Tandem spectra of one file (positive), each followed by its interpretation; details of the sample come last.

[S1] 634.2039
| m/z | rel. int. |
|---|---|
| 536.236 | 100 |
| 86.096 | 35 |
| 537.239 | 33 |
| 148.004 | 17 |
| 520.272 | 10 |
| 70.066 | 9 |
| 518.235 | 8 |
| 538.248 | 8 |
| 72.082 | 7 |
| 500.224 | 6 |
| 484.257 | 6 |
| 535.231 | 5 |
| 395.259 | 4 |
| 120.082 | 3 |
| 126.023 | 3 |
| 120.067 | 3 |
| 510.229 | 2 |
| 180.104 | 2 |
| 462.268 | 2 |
By mass alone: 86.096 C5H12N+, 72.082 C4H10N+, 70.066 C4H8N+. RT 198 s.

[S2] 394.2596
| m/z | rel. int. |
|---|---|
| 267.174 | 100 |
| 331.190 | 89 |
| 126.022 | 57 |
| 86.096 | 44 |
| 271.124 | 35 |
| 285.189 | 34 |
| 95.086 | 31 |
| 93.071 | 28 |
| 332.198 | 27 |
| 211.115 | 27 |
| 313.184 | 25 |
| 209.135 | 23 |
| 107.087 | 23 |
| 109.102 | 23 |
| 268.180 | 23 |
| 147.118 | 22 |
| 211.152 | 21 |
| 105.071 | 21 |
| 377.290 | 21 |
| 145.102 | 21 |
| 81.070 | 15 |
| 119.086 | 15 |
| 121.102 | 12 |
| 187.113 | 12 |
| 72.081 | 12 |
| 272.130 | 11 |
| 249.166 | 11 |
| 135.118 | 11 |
Tentative composition C22H36NO5+. RT 200 s.
Peak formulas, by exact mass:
81.070 C6H9+
93.071 C7H9+
95.086 C7H11+
107.087 C8H11+
109.102 C8H13+
119.086 C9H11+
121.102 C9H13+
187.113 C13H15O+
267.174 C19H23O+
331.190 C20H27O4+
332.198 C20H28O4+•

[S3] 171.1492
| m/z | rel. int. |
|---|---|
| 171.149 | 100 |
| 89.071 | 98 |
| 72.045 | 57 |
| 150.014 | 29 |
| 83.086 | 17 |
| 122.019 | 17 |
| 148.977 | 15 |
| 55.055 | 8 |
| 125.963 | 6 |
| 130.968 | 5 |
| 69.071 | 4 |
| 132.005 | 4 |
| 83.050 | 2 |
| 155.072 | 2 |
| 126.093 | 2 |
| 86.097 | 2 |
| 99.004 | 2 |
[M+H]+ of C9H18N2O; best candidate, uncertain: 3-Cyclohexyl-1,1-dimethylurea, CN(C)C(=O)NC1CCCCC1. RT 202 s.
Ranked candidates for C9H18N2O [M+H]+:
3-Cyclohexyl-1,1-dimethylurea, CN(C)C(=O)NC1CCCCC1 62%
other 38%
Peak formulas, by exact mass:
55.055 C4H7+
69.071 C5H9+
72.045 C3H6NO+
83.086 C6H11+
89.071 C3H9N2O+
171.149 precursor

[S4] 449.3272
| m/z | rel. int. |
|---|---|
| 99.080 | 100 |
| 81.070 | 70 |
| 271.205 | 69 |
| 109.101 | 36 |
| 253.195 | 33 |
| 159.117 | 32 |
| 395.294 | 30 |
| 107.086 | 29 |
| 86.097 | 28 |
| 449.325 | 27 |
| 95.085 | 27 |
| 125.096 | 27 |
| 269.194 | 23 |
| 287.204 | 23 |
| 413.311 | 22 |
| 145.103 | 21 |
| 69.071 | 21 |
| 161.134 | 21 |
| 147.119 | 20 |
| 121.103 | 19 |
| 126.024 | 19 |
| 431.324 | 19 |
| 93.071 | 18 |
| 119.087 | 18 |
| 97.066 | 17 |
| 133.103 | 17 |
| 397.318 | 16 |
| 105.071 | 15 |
Mass differences fit 3 H2O to 395.294. By mass alone: 159.117 C12H15+, 109.101 C8H13+, 107.086 C8H11+, 105.071 C8H9+, 97.066 C6H9O+, 95.085 C7H11+, 93.071 C7H9+, 86.097 C5H12N+, 81.070 C6H9+, 69.071 C5H9+. RT 204 s.

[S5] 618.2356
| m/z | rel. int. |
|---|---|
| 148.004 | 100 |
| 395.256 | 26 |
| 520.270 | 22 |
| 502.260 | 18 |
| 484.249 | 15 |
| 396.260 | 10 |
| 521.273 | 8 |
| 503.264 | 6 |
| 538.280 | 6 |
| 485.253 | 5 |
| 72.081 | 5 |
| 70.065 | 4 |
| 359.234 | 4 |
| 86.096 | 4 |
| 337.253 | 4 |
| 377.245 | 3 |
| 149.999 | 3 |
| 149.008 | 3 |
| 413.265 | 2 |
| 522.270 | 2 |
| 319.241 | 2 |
Tentatively 3-Sulfocholyltaurine, CC(CCC(=O)NCCS(=O)(=O)O)C1CCC2C3C(O)CC4CC(OS(=O)(=O)O)CCC4(C)C3CC(O)C12C or a related isomer (C26H45NO10S2, [M+Na]+). RT 209 s.
Ranked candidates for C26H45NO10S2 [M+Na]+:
3-Sulfocholyltaurine, CC(CCC(=O)NCCS(=O)(=O)O)C1CCC2C3C(O)CC4CC(OS(=O)(=O)O)CCC4(C)C3CC(O)C12C 14%
CC(CCC(=O)NCCS(=O)(=O)O)C1CCC2C3C(OS(=O)(=O)O)CC4CC(O)CCC4(C)C3CC(O)C12C 9%
CC(CCC(=O)NCCS(=O)(=O)O)C1CCC2C3C(OS(=O)(=O)O)C(O)C4CC(O)CCC4(C)C3CCC12C 7%
other 70%
Peak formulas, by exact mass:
70.065 C4H8N+
72.081 C4H10N+
520.270 C26H43NNaO6S+
538.280 C26H45NNaO7S+

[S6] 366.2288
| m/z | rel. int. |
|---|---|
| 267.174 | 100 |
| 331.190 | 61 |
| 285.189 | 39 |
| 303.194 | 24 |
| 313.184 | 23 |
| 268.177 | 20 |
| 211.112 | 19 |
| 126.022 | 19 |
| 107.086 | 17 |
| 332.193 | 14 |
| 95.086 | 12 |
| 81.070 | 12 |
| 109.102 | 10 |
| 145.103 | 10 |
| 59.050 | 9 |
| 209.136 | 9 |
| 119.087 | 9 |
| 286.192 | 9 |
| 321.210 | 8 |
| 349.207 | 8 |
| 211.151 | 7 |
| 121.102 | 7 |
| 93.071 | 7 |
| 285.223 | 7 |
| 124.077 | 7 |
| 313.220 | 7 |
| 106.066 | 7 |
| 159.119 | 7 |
C20H32NO5+; most likely C20H28O5 as [M+NH4]+. No structure assigned. RT 211 s.
Peak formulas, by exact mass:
59.050 C3H7O+
81.070 C6H9+
93.071 C7H9+
95.086 C7H11+
107.086 C8H11+
267.174 C19H23O+
303.194 C19H27O3+
331.190 C20H27O4+

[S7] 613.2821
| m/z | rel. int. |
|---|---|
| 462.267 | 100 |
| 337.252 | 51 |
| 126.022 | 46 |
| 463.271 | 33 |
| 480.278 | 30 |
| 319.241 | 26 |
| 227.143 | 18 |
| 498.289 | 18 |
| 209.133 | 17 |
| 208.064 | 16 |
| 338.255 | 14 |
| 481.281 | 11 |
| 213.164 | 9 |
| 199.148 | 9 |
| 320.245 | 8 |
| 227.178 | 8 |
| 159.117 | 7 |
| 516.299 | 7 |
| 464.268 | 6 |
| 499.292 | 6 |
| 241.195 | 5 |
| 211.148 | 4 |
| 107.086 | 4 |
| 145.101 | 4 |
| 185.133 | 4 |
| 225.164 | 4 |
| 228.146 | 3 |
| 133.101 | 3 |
Tentatively 3-Sulfocholyltaurine, CC(CCC(=O)NCCS(=O)(=O)O)C1CCC2C3C(O)CC4CC(OS(=O)(=O)O)CCC4(C)C3CC(O)C12C or a related isomer (C26H45NO10S2, [M+NH4]+). RT 212 s.
Ranked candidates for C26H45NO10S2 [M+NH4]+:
3-Sulfocholyltaurine, CC(CCC(=O)NCCS(=O)(=O)O)C1CCC2C3C(O)CC4CC(OS(=O)(=O)O)CCC4(C)C3CC(O)C12C 28%
CC(CCC(=O)NCCS(=O)(=O)O)C1CCC2C3C(OS(=O)(=O)O)CC4CC(O)CCC4(C)C3CC(O)C12C 14%
CC(CCC(=O)NCCS(=O)(=O)O)C1CCC2C3C(O)CC4CC(O)CCC4(C)C3CC(OS(=O)(=O)O)C12C (in silico) 3%
other 55%
Peak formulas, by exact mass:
126.022 C2H8NO3S+
159.117 C12H15+
199.148 C15H19+
208.064 C7H14NO4S+
211.148 C16H19+
213.164 C16H21+
227.143 C16H19O+
227.178 C17H23+
241.195 C18H25+
462.267 C22H40NO9+
464.268 C22H42NO7S+
480.278 C22H42NO10+
498.289 C23H48NO6S2+
516.299 C26H46NO7S+

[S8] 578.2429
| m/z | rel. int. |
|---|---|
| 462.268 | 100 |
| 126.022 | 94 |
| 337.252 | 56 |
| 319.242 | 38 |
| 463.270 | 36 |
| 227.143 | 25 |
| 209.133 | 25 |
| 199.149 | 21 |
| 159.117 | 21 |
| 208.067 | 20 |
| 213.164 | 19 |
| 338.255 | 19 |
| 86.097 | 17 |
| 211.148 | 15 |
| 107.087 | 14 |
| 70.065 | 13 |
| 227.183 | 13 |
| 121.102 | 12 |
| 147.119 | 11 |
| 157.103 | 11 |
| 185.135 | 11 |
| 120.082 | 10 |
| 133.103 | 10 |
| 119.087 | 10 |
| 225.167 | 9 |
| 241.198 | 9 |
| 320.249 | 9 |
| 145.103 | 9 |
Tentatively 3-Sulfocholyltaurine, CC(CCC(=O)NCCS(=O)(=O)O)C1CCC2C3C(O)CC4CC(OS(=O)(=O)O)CCC4(C)C3CC(O)C12C or a related isomer (C26H45NO10S2, [M+H-H2O]+). Likely class: Steroids and steroid derivatives. RT 212 s.
Ranked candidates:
3-Sulfocholyltaurine, CC(CCC(=O)NCCS(=O)(=O)O)C1CCC2C3C(O)CC4CC(OS(=O)(=O)O)CCC4(C)C3CC(O)C12C as [M+H-H2O]+ 20%
CC(CCC(=O)NCCS(=O)(=O)O)C1CCC2C3C(OS(=O)(=O)O)CC4CC(O)CCC4(C)C3CC(O)C12C as [M+H-H2O]+ 7%
CC(CCC(=O)NCCS(=O)(=O)O)C1CCC2C3C(O)C=C4CC(OS(=O)(=O)O)CCC4(C)C3CCC12C as [M+H]+ 6%
other 67%
Peak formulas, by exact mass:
70.065 C4H8N+
86.097 C5H12N+
121.102 C9H13+
126.022 C2H8NO3S+
159.117 C12H15+
185.135 C11H21S+
199.149 C15H19+
209.133 C16H17+
211.148 C16H19+
213.164 C16H21+
225.167 C14H25S+
227.143 C16H19O+
227.183 C14H27S+
241.198 C15H29S+
319.242 C24H31+
337.252 C24H33O+
462.268 C22H40NO9+

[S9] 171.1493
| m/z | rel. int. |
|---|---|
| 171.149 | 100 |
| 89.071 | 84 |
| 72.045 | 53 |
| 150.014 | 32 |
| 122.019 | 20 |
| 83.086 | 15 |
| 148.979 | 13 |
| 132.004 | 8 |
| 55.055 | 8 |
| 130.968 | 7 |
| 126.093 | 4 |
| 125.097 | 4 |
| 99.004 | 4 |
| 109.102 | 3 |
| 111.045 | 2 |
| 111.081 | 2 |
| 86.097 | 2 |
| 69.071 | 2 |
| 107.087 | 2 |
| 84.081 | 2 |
[M+H]+ of C9H18N2O; best candidate, uncertain: 3-Cyclohexyl-1,1-dimethylurea, CN(C)C(=O)NC1CCCCC1. RT 213 s.
Ranked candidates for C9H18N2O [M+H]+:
3-Cyclohexyl-1,1-dimethylurea, CN(C)C(=O)NC1CCCCC1 62%
other 38%
Peak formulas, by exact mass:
55.055 C4H7+
72.045 C3H6NO+
83.086 C6H11+
89.071 C3H9N2O+
171.149 precursor

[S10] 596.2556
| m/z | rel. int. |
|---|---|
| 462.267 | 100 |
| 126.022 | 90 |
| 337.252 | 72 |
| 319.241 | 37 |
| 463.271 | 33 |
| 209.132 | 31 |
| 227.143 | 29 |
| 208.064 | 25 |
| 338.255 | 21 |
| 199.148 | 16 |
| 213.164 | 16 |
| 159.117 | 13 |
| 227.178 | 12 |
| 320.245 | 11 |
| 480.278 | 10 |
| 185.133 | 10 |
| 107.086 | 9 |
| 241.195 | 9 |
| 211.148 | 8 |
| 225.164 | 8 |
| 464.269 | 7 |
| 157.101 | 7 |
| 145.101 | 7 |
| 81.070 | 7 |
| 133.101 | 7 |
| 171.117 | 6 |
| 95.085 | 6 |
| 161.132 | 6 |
Tentatively 3-Sulfocholyltaurine, CC(CCC(=O)NCCS(=O)(=O)O)C1CCC2C3C(O)CC4CC(OS(=O)(=O)O)CCC4(C)C3CC(O)C12C or a related isomer (C26H45NO10S2, [M+H]+). RT 215 s.
Ranked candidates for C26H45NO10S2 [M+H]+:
3-Sulfocholyltaurine, CC(CCC(=O)NCCS(=O)(=O)O)C1CCC2C3C(O)CC4CC(OS(=O)(=O)O)CCC4(C)C3CC(O)C12C 40%
CC(CCC(=O)NCCS(=O)(=O)O)C1CCC2C3C(OS(=O)(=O)O)CC4CC(O)CCC4(C)C3CC(O)C12C 13%
CC(CCC(=O)NCCS(=O)(=O)O)C1CCC2C3C(OS(=O)(=O)O)C(O)C4CC(O)CCC4(C)C3CCC12C 6%
other 41%
Peak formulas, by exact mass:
81.070 C6H9+
95.085 C7H11+
107.086 C8H11+
126.022 C2H8NO3S+
133.101 C10H13+
145.101 C11H13+
157.101 C12H13+
159.117 C12H15+
161.132 C12H17+
171.117 C13H15+
185.133 C14H17+
199.148 C15H19+
208.064 C7H14NO4S+
209.132 C16H17+
211.148 C16H19+
213.164 C16H21+
225.164 C17H21+
227.143 C16H19O+
227.178 C17H23+
241.195 C18H25+
319.241 C24H31+
337.252 C24H33O+
462.267 C22H40NO9+
480.278 C22H42NO10+

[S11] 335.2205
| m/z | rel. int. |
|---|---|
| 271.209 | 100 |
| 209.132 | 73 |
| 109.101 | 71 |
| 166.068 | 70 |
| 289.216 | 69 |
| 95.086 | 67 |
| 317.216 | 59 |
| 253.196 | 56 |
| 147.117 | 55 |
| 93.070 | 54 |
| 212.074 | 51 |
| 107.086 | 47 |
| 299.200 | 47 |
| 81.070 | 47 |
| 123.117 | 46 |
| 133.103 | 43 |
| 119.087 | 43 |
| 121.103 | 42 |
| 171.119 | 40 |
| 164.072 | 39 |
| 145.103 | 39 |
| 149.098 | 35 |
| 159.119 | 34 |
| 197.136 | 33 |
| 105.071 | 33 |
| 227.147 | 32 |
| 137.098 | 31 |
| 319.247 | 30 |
Mass differences fit 2 H2O to 299.200, CH2O2 to 289.216. By mass alone: 147.117 C11H15+, 123.117 C9H15+, 109.101 C8H13+, 107.086 C8H11+, 105.071 C8H9+, 95.086 C7H11+, 93.070 C7H9+, 81.070 C6H9+. RT 217 s.

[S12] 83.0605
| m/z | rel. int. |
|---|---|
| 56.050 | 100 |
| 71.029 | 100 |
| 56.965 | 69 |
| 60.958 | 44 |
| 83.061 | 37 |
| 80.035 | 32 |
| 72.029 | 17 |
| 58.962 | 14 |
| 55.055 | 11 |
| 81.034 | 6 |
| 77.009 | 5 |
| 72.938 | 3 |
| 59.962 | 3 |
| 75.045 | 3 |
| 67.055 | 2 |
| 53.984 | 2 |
The ion is C4H7N2+. A better scan would help confirm this. Much of the strong signal is not assigned to this ion. RT 217 s.

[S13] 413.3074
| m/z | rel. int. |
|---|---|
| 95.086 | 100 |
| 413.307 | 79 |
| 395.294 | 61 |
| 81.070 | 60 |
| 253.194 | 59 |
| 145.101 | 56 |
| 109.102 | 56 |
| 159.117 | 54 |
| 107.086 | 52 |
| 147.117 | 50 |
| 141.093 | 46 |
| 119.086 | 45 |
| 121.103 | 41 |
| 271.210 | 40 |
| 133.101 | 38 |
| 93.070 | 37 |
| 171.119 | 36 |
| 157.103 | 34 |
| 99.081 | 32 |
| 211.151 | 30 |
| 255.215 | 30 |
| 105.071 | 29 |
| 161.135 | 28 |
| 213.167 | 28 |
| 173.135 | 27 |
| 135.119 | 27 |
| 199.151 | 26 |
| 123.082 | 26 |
By mass alone: 159.117 C12H15+, 147.117 C11H15+, 145.101 C11H13+, 133.101 C10H13+, 119.086 C9H11+, 107.086 C8H11+, 95.086 C7H11+, 93.070 C7H9+, 81.070 C6H9+. RT 218 s.

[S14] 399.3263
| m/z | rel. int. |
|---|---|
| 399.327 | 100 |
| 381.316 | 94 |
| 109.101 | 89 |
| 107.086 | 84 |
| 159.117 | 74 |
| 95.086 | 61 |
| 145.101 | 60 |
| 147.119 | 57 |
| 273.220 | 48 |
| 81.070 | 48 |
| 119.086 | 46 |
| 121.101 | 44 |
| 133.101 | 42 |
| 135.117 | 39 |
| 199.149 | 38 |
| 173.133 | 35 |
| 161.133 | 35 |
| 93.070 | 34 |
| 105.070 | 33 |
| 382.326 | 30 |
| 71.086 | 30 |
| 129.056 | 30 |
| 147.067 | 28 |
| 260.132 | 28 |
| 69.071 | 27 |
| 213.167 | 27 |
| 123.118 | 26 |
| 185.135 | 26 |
Mass differences fit H2O to 381.316. By mass alone: 173.133 C13H17+, 161.133 C12H17+, 159.117 C12H15+, 145.101 C11H13+, 135.117 C10H15+, 133.101 C10H13+, 121.101 C9H13+, 119.086 C9H11+, 109.101 C8H13+, 107.086 C8H11+, 105.070 C8H9+, 95.086 C7H11+, 93.070 C7H9+, 81.070 C6H9+, 71.086 C5H11+, 69.071 C5H9+. RT 218 s.

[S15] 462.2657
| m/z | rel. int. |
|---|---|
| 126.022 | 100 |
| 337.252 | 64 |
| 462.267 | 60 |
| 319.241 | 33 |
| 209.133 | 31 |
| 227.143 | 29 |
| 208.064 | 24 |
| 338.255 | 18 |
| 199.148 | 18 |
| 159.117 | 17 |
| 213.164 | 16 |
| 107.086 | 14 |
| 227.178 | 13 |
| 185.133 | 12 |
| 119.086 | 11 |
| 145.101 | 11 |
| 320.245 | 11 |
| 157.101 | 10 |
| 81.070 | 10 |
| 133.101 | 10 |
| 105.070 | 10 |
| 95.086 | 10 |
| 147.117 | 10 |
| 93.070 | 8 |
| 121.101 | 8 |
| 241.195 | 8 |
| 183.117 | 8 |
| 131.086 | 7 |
Tentative composition C26H40NO4S+. RT 219 s.
Peak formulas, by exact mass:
81.070 C6H9+
93.070 C7H9+
95.086 C7H11+
105.070 C8H9+
107.086 C8H11+
119.086 C9H11+
121.101 C9H13+
126.022 C2H8NO3S+
131.086 C10H11+
133.101 C10H13+
145.101 C11H13+
147.117 C11H15+
157.101 C12H13+
159.117 C12H15+
183.117 C14H15+
185.133 C14H17+
199.148 C15H19+
208.064 C7H14NO4S+
209.133 C16H17+
213.164 C16H21+
227.143 C16H19O+
227.178 C17H23+
241.195 C18H25+
319.241 C24H31+
337.252 C24H33O+
462.267 precursor

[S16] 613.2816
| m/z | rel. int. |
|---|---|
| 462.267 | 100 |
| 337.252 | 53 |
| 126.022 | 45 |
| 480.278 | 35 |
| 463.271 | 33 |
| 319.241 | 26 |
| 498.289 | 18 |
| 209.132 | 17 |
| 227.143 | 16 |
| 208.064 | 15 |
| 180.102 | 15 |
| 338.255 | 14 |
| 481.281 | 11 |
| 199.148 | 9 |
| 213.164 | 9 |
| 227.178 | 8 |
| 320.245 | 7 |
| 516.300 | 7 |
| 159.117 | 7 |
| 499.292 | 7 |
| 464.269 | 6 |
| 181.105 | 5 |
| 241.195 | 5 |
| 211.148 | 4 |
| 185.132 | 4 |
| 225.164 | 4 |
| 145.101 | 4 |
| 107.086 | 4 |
Tentatively 3-Sulfocholyltaurine, CC(CCC(=O)NCCS(=O)(=O)O)C1CCC2C3C(O)CC4CC(OS(=O)(=O)O)CCC4(C)C3CC(O)C12C or a related isomer (C26H45NO10S2, [M+NH4]+). RT 223 s.
Ranked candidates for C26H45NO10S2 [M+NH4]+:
3-Sulfocholyltaurine, CC(CCC(=O)NCCS(=O)(=O)O)C1CCC2C3C(O)CC4CC(OS(=O)(=O)O)CCC4(C)C3CC(O)C12C 28%
CC(CCC(=O)NCCS(=O)(=O)O)C1CCC2C3C(OS(=O)(=O)O)CC4CC(O)CCC4(C)C3CC(O)C12C 14%
CC(CCC(=O)NCCS(=O)(=O)O)C1CCC2C3C(O)CC4CC(O)CCC4(C)C3CC(OS(=O)(=O)O)C12C (in silico) 3%
other 55%
Peak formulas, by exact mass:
126.022 C2H8NO3S+
159.117 C12H15+
180.102 C10H14NO2+
185.132 C14H17+
199.148 C15H19+
208.064 C7H14NO4S+
211.148 C16H19+
213.164 C16H21+
227.143 C16H19O+
227.178 C17H23+
241.195 C18H25+
462.267 C22H40NO9+
480.278 C22H42NO10+
516.300 C26H46NO7S+

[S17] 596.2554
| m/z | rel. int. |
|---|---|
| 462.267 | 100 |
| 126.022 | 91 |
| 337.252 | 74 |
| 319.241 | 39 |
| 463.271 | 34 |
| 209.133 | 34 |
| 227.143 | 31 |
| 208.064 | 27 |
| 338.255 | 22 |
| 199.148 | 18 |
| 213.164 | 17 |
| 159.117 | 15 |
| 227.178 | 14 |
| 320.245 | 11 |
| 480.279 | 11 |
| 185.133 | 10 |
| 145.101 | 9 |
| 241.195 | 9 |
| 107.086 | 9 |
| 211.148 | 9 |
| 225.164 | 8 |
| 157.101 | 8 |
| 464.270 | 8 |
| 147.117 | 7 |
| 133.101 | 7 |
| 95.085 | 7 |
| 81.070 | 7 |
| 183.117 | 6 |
Tentatively 3-Sulfocholyltaurine, CC(CCC(=O)NCCS(=O)(=O)O)C1CCC2C3C(O)CC4CC(OS(=O)(=O)O)CCC4(C)C3CC(O)C12C or a related isomer (C26H45NO10S2, [M+H]+). RT 226 s.
Ranked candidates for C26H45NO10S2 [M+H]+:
3-Sulfocholyltaurine, CC(CCC(=O)NCCS(=O)(=O)O)C1CCC2C3C(O)CC4CC(OS(=O)(=O)O)CCC4(C)C3CC(O)C12C 40%
CC(CCC(=O)NCCS(=O)(=O)O)C1CCC2C3C(OS(=O)(=O)O)CC4CC(O)CCC4(C)C3CC(O)C12C 13%
CC(CCC(=O)NCCS(=O)(=O)O)C1CCC2C3C(OS(=O)(=O)O)C(O)C4CC(O)CCC4(C)C3CCC12C 6%
other 41%
Peak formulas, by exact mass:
81.070 C6H9+
95.085 C7H11+
107.086 C8H11+
126.022 C2H8NO3S+
133.101 C10H13+
145.101 C11H13+
147.117 C11H15+
157.101 C12H13+
159.117 C12H15+
183.117 C14H15+
185.133 C14H17+
199.148 C15H19+
208.064 C7H14NO4S+
209.133 C16H17+
211.148 C16H19+
213.164 C16H21+
225.164 C17H21+
227.143 C16H19O+
227.178 C17H23+
241.195 C18H25+
319.241 C24H31+
337.252 C24H33O+
462.267 C22H40NO9+

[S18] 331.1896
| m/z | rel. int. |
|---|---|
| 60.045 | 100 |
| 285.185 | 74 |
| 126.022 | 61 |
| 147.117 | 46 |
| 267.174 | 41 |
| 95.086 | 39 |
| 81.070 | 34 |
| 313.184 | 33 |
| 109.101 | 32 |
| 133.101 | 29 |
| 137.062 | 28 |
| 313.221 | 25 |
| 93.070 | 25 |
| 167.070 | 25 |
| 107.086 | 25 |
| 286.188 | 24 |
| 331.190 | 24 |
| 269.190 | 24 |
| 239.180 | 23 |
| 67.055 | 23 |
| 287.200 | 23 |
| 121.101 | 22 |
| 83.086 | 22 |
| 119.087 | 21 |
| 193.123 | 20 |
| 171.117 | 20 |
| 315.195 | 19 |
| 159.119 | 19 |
The ion is C20H27O4+. RT 226 s.
Peak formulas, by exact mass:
67.055 C5H7+
81.070 C6H9+
83.086 C6H11+
93.070 C7H9+
95.086 C7H11+
107.086 C8H11+
109.101 C8H13+
121.101 C9H13+
133.101 C10H13+
147.117 C11H15+
167.070 C9H11O3+
171.117 C13H15+
193.123 C12H17O2+
239.180 C18H23+
267.174 C19H23O+
269.190 C19H25O+
285.185 C19H25O2+
287.200 C19H27O2+
331.190 precursor

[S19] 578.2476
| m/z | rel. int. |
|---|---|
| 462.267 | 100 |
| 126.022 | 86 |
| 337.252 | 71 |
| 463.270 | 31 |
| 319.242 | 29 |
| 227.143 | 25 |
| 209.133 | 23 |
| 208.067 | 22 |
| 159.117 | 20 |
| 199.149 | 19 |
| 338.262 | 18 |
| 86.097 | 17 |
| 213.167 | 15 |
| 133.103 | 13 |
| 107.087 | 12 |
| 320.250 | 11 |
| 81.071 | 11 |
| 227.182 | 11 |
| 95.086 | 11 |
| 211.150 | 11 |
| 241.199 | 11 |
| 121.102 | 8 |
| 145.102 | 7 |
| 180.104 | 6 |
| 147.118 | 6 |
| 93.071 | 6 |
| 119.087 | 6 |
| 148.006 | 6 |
Tentatively 3-Sulfocholyltaurine, CC(CCC(=O)NCCS(=O)(=O)O)C1CCC2C3C(O)CC4CC(OS(=O)(=O)O)CCC4(C)C3CC(O)C12C or a related isomer (C26H45NO10S2, [M+H-H2O]+). Likely class: Steroids and steroid derivatives. RT 226 s.
Ranked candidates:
3-Sulfocholyltaurine, CC(CCC(=O)NCCS(=O)(=O)O)C1CCC2C3C(O)CC4CC(OS(=O)(=O)O)CCC4(C)C3CC(O)C12C as [M+H-H2O]+ 20%
CC(CCC(=O)NCCS(=O)(=O)O)C1CCC2C3C(OS(=O)(=O)O)CC4CC(O)CCC4(C)C3CC(O)C12C as [M+H-H2O]+ 7%
CC(CCC(=O)NCCS(=O)(=O)O)C1CCC2C3C(O)C=C4CC(OS(=O)(=O)O)CCC4(C)C3CCC12C as [M+H]+ 6%
other 67%
Peak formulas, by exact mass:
81.071 C6H9+
86.097 C5H12N+
93.071 C7H9+
95.086 C7H11+
121.102 C9H13+
126.022 C2H8NO3S+
145.102 C11H13+
148.006 C4H6NO3S+
159.117 C12H15+
199.149 C15H19+
209.133 C16H17+
211.150 C13H23S+
213.167 C13H25S+
227.143 C16H19O+
227.182 C14H27S+
241.199 C15H29S+
319.242 C24H31+
320.250 C24H32+•
337.252 C24H33O+
338.262 C24H34O+•
462.267 C22H40NO9+

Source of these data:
Organism or sample type: Mus musculus
Mass spectrometer: Q-Exactive
Preparation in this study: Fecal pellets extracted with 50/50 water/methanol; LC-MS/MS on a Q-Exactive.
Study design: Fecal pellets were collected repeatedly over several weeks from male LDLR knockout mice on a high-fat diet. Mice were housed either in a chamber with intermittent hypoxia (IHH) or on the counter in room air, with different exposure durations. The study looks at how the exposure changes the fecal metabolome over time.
Run details: dose: 8 weeks; cage: 3; treatment: room air control; medium: high-fat diet; extract: 50/50 water/methanol; latitude and longitude as deposited: 32.84 N, 117.26 W; material: feces; genotype: LDLR knockout; time: collection 2; setting: On counter
Project: Mouse Fecal Metabolites
